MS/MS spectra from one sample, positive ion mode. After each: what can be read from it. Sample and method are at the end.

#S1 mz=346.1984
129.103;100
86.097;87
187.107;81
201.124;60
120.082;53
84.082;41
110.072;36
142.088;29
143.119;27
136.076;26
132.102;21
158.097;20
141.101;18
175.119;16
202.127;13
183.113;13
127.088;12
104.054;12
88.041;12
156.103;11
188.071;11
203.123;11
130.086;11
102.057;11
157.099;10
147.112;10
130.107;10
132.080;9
Best ion formula, uncertain: C15H28N3O6+. Estimated probability 0.55. Retention time: 218 s.
Candidates for C15H27N3O6 [M+H]+, with the chance of each: 0.21 Leu-Asp-Val, CC(C)CC(N)C(=O)NC(CC(=O)O)C(=O)NC(C(=O)O)C(C)C; 0.05 Asp-Ile-Val, CCC(C)C(NC(=O)C(N)CC(=O)O)C(=O)NC(C(=O)O)C(C)C; 0.04 Ile-Asp-Val, CCC(C)C(N)C(=O)NC(CC(=O)O)C(=O)NC(C(=O)O)C(C)C; 0.03 Asp-Leu-Val, CC(C)CC(NC(=O)C(N)CC(=O)O)C(=O)NC(C(=O)O)C(C)C; 0.67 other
Fragment ions: 84.082: C5H10N+; 86.097: C5H12N+; 88.041: C3H6NO2+; 110.072: C5H8N3+; 127.088: C6H11N2O+; 132.080: C9H10N+; 132.102: C6H14NO2+; 136.076: C8H10NO+; 142.088: C7H12NO2+; 143.119: C7H15N2O+; 156.103: C8H14NO2+ (C7H14N2O4 lost); 158.097: C11H12N+ (C4H16N2O6 lost); 183.113: C9H15N2O2+ (C6H13NO4 lost); 188.071: C11H10NO2+ (C4H18N2O4 lost); 201.124: C9H17N2O3+ (C6H11NO3 lost)

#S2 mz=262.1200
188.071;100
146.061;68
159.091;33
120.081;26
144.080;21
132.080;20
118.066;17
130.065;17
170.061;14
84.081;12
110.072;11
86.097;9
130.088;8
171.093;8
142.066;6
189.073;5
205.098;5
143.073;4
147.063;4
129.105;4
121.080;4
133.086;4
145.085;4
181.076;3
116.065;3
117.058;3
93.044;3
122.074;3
Likely Glycyl-tryptophan, NCC(=O)NC(Cc1c[nH]c2ccccc12)C(=O)O or a close isomer (C13H15N3O3, [M+H]+). Class: Carboxylic acids and derivatives. Estimated probability 0.71. Retention time: 202 s.
Candidates for C13H15N3O3 [M+H]+, with the chance of each: 0.71 Glycyl-tryptophan, NCC(=O)NC(Cc1c[nH]c2ccccc12)C(=O)O; 0.29 other
Fragment ions: 84.081: C5H10N+ (C8H6N2O3 lost); 86.097: C5H12N+ (C8H4N2O3 lost); 110.072: C5H8N3+ (C8H8O3 lost); 118.066: C8H8N+ (C5H8N2O3 lost); 130.065: C9H8N+ (C4H8N2O3 lost); 130.088: C6H12NO2+ (C7H4N2O lost); 132.080: C9H10N+ (C4H6N2O3 lost); 142.066: C10H8N+ (C3H8N2O3 lost); 146.061: C9H8NO+ (C4H8N2O2 lost); 170.061: C11H8NO+ (C2H8N2O2 lost); 171.093: C11H11N2+ (C2H5NO3 lost); 188.071: C11H10NO2+ (C2H6N2O lost); 205.098: C11H13N2O2+ (C2H3NO lost)

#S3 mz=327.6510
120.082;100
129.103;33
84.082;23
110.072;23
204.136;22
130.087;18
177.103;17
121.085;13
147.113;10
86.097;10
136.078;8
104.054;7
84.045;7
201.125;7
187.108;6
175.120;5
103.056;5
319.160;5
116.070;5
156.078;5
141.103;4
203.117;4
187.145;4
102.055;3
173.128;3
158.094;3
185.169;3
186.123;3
Low-mass fragments fit 103.056 C8H7+, 86.097 C5H12N+, 84.082 C5H10N+, 84.045 C4H6NO+. Commonly read as 84.082 (lysine or pipecolate immonium), though other structures fit. Retention time: 205 s.

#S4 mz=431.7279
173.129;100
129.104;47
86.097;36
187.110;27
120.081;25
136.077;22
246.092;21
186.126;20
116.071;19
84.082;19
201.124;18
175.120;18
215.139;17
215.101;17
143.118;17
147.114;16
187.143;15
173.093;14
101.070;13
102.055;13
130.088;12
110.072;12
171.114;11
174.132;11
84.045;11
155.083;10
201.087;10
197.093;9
Low-mass fragments fit 130.088 C6H12NO2+, 116.071 C5H10NO2+, 102.055 C4H8NO2+, 86.097 C5H12N+, 84.082 C5H10N+, 84.045 C4H6NO+. Commonly read as 86.097 (leucine or isoleucine immonium), 84.082 (lysine or pipecolate immonium), though other structures fit. Retention time: 214 s.

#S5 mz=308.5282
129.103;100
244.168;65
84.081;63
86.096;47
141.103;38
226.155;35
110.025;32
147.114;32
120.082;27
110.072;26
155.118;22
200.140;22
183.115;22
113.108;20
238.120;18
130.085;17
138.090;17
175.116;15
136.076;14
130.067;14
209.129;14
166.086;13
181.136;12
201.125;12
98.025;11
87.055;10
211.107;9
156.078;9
Low-mass fragments fit 98.025 C4H4NO2+, 87.055 C3H7N2O+, 86.096 C5H12N+, 84.081 C5H10N+. Commonly read as 86.096 (leucine or isoleucine immonium), 84.081 (lysine or pipecolate immonium), though other structures fit. Retention time: 212 s.

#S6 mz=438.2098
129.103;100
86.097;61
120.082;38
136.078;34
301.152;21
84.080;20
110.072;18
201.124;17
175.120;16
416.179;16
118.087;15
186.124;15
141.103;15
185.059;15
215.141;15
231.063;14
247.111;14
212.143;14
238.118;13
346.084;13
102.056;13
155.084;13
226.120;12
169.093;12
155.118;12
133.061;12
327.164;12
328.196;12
Best ion formula, uncertain: C17H32N3O10+. The call may need more than this one scan. Estimated probability 0.76. Retention time: 202 s.
Fragment ions: 84.080: C5H10N+; 86.097: C5H12N+; 102.056: C4H8NO2+; 110.072: C5H8N3+; 118.087: C5H12NO2+; 133.061: C4H9N2O3+; 141.103: C7H13N2O+; 155.118: C8H15N2O+; 185.059: C10H7N3O+•; 186.124: C8H16N3O2+; 201.124: C9H17N2O3+; 212.143: C15H18N+; 215.141: C10H19N2O3+; 226.120: C10H16N3O3+; 231.063: C8H11N2O6+; 238.118: C11H16N3O3+; 301.152: C11H25O9+ (C6H7N3O lost)

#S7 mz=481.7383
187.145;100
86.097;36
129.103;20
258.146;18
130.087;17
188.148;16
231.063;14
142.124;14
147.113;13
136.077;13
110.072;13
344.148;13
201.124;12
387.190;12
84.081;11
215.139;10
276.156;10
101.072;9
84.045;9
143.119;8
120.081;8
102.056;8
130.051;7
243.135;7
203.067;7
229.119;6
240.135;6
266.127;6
Low-mass fragments fit 147.113 C6H15N2O2+, 143.119 C7H15N2O+, 136.077 C8H10NO+, 130.051 C5H8NO3+, 102.056 C4H8NO2+, 101.072 C4H9N2O+, 86.097 C5H12N+, 84.081 C5H10N+, 84.045 C4H6NO+. Commonly read as 86.097 (leucine or isoleucine immonium), though other structures fit. Retention time: 205 s.

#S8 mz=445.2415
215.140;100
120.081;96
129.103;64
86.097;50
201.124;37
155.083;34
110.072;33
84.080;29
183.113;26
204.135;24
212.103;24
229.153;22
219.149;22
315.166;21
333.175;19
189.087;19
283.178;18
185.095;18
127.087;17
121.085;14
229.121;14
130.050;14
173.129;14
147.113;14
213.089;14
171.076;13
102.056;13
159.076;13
Low-mass fragments fit 147.113 C6H15N2O2+, 130.050 C5H8NO3+, 102.056 C4H8NO2+, 86.097 C5H12N+, 84.080 C5H10N+. Commonly read as 86.097 (leucine or isoleucine immonium), 84.080 (lysine or pipecolate immonium), though other structures fit. Retention time: 212 s.

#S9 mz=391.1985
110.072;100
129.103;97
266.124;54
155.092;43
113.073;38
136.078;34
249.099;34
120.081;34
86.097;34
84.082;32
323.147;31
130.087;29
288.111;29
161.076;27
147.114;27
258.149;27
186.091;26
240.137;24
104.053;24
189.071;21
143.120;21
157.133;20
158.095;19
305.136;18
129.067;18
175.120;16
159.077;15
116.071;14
[M+H]+ of C19H26N4O5; a weak lead is Pro-Gln-Phe, NC(=O)CCC(NC(=O)C1CCCN1)C(=O)NC(Cc1ccccc1)C(=O)O or something close to it. This scan alone may not settle the call. Estimated probability 0.59. Retention time: 207 s.
Candidates for C19H26N4O5 [M+H]+, with the chance of each: 0.59 Pro-Gln-Phe, NC(=O)CCC(NC(=O)C1CCCN1)C(=O)NC(Cc1ccccc1)C(=O)O; 0.03 NC(CCC(=O)NC(=O)C1CCCN1)C(=O)NC(Cc1ccccc1)C(=O)O (in silico); 0.38 other
Fragment ions: 84.082: C5H10N+; 86.097: C5H12N+; 110.072: C5H8N3+; 113.073: C5H9N2O+; 116.071: C5H10NO2+; 129.067: C5H9N2O2+; 130.087: C6H12NO2+; 143.120: C7H15N2O+; 147.114: C6H15N2O2+; 157.133: C8H17N2O+; 159.077: C6H11N2O3+; 175.120: C6H15N4O2+; 189.071: C15H9+; 249.099: C11H13N4O3+ (C8H14O2 lost); 288.111: C15H16N2O4+•

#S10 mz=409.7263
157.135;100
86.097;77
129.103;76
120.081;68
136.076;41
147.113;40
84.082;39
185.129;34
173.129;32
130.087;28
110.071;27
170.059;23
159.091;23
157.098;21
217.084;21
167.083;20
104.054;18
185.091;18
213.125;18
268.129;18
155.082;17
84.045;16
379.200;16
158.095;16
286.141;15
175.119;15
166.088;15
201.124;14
Low-mass fragments fit 147.113 C6H15N2O2+, 130.087 C6H12NO2+, 86.097 C5H12N+, 84.082 C5H10N+, 84.045 C4H6NO+. Commonly read as 86.097 (leucine or isoleucine immonium), 84.082 (lysine or pipecolate immonium), 84.045 (glutamate or glutamine fragment), though other structures fit. Retention time: 202 s.

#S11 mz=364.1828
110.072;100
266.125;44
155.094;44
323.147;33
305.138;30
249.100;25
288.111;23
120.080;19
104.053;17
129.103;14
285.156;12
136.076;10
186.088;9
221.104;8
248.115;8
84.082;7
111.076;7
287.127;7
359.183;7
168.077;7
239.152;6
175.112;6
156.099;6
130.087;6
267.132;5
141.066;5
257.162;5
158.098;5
Low-mass fragments fit 84.082 C5H10N+. Retention time: 200 s.

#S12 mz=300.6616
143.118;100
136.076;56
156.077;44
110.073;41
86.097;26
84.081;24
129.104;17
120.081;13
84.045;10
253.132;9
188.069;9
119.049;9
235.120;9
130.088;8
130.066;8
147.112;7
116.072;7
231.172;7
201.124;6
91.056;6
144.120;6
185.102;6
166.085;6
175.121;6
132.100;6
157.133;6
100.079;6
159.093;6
Low-mass fragments fit 91.056 C7H7+, 86.097 C5H12N+, 84.081 C5H10N+, 84.045 C4H6NO+. Commonly read as 86.097 (leucine or isoleucine immonium), 84.081 (lysine or pipecolate immonium), though other structures fit. Retention time: 212 s.

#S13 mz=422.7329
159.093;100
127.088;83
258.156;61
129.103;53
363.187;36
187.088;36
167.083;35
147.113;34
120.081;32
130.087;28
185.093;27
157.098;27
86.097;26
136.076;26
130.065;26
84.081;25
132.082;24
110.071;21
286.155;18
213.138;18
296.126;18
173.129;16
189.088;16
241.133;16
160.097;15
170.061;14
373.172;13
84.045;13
Low-mass fragments fit 147.113 C6H15N2O2+, 132.082 C9H10N+, 86.097 C5H12N+, 84.081 C5H10N+, 84.045 C4H6NO+. Commonly read as 86.097 (leucine or isoleucine immonium), 84.081 (lysine or pipecolate immonium), though other structures fit. Retention time: 216 s.

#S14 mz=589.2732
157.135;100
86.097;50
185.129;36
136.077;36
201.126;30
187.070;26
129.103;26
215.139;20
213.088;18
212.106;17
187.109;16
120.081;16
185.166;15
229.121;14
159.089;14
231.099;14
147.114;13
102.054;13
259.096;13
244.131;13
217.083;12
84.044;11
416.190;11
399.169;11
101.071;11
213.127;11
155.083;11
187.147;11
Low-mass fragments fit 157.135 C8H17N2O+, 136.077 C8H10NO+, 101.071 C4H9N2O+, 86.097 C5H12N+, 84.044 C4H6NO+. Commonly read as 136.077 (tyrosine immonium), 86.097 (leucine or isoleucine immonium), though other structures fit. Retention time: 217 s.

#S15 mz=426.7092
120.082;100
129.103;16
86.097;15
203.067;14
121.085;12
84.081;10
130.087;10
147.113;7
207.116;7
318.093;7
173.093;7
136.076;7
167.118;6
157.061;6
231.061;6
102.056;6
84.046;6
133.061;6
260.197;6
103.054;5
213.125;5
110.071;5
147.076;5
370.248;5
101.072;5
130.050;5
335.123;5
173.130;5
Low-mass fragments fit 157.061 C6H9N2O3+, 147.076 C5H11N2O3+, 103.054 C8H7+, 102.056 C4H8NO2+, 86.097 C5H12N+, 84.081 C5H10N+, 84.046 C4H6NO+. Retention time: 203 s.

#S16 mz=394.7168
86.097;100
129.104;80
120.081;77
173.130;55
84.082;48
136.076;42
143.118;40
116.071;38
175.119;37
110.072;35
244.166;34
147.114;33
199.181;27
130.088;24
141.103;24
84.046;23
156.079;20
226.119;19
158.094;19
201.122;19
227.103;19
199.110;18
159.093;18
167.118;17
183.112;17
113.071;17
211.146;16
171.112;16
Low-mass fragments fit 130.088 C6H12NO2+, 116.071 C5H10NO2+, 86.097 C5H12N+, 84.082 C5H10N+, 84.046 C4H6NO+. Commonly read as 86.097 (leucine or isoleucine immonium), 84.082 (lysine or pipecolate immonium), 84.046 (glutamate or glutamine fragment), though other structures fit. Retention time: 206 s.

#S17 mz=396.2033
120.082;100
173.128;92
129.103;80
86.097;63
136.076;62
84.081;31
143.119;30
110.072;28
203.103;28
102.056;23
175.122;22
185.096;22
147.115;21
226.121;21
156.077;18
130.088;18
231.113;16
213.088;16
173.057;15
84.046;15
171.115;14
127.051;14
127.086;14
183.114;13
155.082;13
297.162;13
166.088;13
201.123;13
Low-mass fragments fit 130.088 C6H12NO2+, 102.056 C4H8NO2+, 86.097 C5H12N+, 84.081 C5H10N+. Commonly read as 86.097 (leucine or isoleucine immonium), 84.081 (lysine or pipecolate immonium), though other structures fit. Retention time: 204 s.

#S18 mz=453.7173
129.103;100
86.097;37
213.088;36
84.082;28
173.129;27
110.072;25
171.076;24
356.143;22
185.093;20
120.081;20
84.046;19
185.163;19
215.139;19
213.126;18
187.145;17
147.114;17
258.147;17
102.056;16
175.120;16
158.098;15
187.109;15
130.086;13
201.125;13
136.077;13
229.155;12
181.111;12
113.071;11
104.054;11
Low-mass fragments fit 158.098 C11H12N+, 136.077 C8H10NO+, 102.056 C4H8NO2+, 86.097 C5H12N+, 84.082 C5H10N+, 84.046 C4H6NO+. Commonly read as 86.097 (leucine or isoleucine immonium), 84.082 (lysine or pipecolate immonium), 84.046 (glutamate or glutamine fragment), though other structures fit. Retention time: 211 s.

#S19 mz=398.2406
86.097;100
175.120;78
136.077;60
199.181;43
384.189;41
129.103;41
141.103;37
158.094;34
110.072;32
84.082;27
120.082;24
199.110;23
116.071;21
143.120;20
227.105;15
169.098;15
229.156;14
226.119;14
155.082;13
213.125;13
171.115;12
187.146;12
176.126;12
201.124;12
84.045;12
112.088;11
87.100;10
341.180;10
Low-mass fragments fit 143.120 C7H15N2O+, 116.071 C5H10NO2+, 86.097 C5H12N+, 84.082 C5H10N+, 84.045 C4H6NO+. Commonly read as 86.097 (leucine or isoleucine immonium), 84.082 (lysine or pipecolate immonium), though other structures fit. Retention time: 207 s.

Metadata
Sample origin: Kyphosus
Acquired on: maXis
Study design: Untargeted LC-MS/MS of digesta from gut subsections of Kyphosus fish (stomach, midgut, hindgut, pyloric caeca) to describe how gut metabolomes change along the gastrointestinal tract. The design is observational, with five fish sampled at several gut positions, paired with 16S microbiota profiling.
Preparation in this study: Digesta homogenized in 50% MeOH/H2O (1:20 w/v), extracted at 4 C, dried, reconstituted with sulfadimethoxine internal standard. Kinetex polar C18 column, water/acetonitrile with 0.1% formic acid, Bruker maXis HD qToF, ESI positive, DDA.
Extract: 50% MeOH/H2O
Material: gut digesta
Method: polar C18, ESI positive, DDA, maXis HD
Gut section: pyloric caeca
Title: Fishgut Samples from Kona June 2019
Repository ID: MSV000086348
